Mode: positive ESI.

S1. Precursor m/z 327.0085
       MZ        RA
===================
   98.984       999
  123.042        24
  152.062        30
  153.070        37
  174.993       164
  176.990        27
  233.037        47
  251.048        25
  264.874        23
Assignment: Ion formula probably C9H19Cl3O4P+. Likely class: Organic phosphoric acids and derivatives. Confidence 0.88. RT = 5.3 min.
Ranked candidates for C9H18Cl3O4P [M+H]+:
  Tris(1-chloro-2-propyl)phosphate, CC(CCl)OP(=O)(OC(C)CCl)OC(C)CCl (0.30)
  Tris(2-chloropropyl) phosphate, CC(Cl)COP(=O)(OCC(C)Cl)OCC(C)Cl (0.04)
  other (0.66)

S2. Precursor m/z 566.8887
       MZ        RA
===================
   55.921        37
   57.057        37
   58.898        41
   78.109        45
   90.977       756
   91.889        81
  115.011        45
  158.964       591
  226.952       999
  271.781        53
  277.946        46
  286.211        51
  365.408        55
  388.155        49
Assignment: Likely inorganic or metal-containing ion. Confidence 0.80. RT = 5.1 min

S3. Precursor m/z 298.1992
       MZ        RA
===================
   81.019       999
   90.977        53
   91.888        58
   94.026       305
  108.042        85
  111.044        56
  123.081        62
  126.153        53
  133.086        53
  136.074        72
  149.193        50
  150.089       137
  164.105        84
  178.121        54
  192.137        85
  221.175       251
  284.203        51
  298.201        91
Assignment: Ion formula probably C14H29NNaO4+. This ion alone may not settle the call. Confidence 0.90. RT = 4.1 min.
Peak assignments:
  81.019 = CH5O4+
  94.026 = C3H5NNaO+
  108.042 = C4H7NNaO+
  111.044 = C6H7O2+
  123.081 = C8H11O+
  136.074 = C6H11NNaO+
  150.089 = C7H13NNaO+
  164.105 = C8H15NNaO+
  178.121 = C9H17NNaO+
  192.137 = C10H19NNaO+
  221.175 = C11H25O4+
  298.201 = C14H29NNaO4+ (precursor)

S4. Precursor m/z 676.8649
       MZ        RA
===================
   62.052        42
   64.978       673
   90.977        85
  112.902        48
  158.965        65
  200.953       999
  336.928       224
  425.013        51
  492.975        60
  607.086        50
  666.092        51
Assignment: Likely inorganic or metal-containing ion. Confidence 0.80. RT = 5.6 min

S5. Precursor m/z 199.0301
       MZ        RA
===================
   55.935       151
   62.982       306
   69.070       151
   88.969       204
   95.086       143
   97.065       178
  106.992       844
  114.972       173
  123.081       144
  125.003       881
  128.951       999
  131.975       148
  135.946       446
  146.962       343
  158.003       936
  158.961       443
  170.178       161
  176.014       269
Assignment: Likely inorganic or metal-containing ion. This scan alone may not settle the call. Confidence 0.78. RT = 3.2 min

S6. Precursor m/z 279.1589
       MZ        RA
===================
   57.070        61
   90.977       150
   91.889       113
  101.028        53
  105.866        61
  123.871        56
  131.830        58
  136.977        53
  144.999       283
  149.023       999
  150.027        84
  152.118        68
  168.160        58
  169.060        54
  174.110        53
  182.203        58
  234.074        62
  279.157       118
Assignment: C16H23O4+; most likely C16H22O4 as [M+H]+. No structure assigned. Likely class: Benzene and substituted derivatives. Confidence 0.84. RT = 7.4 min.
Ranked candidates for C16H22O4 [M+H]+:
  Dibutyl phthalate, CCCCOC(=O)c1ccccc1C(=O)OCCCC (0.30)
  Diisobutyl phthalate, CC(C)COC(=O)c1ccccc1C(=O)OCC(C)C (0.05)
  other (0.65)
Peak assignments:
  57.070 = C4H9+
  149.023 = C8H5O3+
  279.157 = C16H23O4+ (precursor)

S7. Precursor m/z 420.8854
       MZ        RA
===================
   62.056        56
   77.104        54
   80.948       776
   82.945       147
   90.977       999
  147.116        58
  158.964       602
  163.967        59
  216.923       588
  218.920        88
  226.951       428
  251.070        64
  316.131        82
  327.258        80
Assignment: Likely inorganic or metal-containing ion. Confidence 0.80. RT = 4.2 min

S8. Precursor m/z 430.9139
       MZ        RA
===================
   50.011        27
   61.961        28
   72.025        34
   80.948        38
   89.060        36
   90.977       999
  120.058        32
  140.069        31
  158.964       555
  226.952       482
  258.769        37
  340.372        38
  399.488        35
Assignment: Probably not a sample metabolite as such: salt cluster ion, C6H6O12Na7+. Confidence 0.84. RT = 3.0 min

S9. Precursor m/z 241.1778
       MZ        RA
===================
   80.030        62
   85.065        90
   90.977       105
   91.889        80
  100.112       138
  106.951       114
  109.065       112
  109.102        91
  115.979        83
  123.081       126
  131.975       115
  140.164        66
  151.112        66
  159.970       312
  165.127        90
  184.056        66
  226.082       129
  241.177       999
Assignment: Ion formula probably C12H26NaO3+. This ion alone may not settle the call. RT = 4.6 min

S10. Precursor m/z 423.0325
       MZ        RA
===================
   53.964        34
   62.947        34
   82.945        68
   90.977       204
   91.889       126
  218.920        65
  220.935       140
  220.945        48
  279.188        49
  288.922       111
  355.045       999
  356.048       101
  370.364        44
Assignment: Likely inorganic or metal-containing ion. Confidence 0.80. RT = 3.4 min

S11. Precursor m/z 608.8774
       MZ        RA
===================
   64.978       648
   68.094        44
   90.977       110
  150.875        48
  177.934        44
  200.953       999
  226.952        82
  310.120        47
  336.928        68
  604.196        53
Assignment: Likely inorganic or metal-containing ion. Confidence 0.80. RT = 4.1 min

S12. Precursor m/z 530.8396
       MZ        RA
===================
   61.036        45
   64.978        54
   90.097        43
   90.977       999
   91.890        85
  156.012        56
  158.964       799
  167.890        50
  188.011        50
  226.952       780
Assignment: Probably not a sample metabolite as such: salt cluster ion, C5H9O12Cl2Na7K+. Confidence 0.85. RT = 8.2 min

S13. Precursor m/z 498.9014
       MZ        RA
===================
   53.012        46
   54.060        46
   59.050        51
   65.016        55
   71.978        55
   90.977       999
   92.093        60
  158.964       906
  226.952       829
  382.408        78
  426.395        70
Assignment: Probably not a sample metabolite as such: salt cluster ion, C7H3O10F6Na6+. Confidence 0.96. RT = 4.0 min

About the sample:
Mass spectrometer: Q Exactive
Study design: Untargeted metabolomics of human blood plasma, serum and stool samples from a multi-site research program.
Run type: blank
Project: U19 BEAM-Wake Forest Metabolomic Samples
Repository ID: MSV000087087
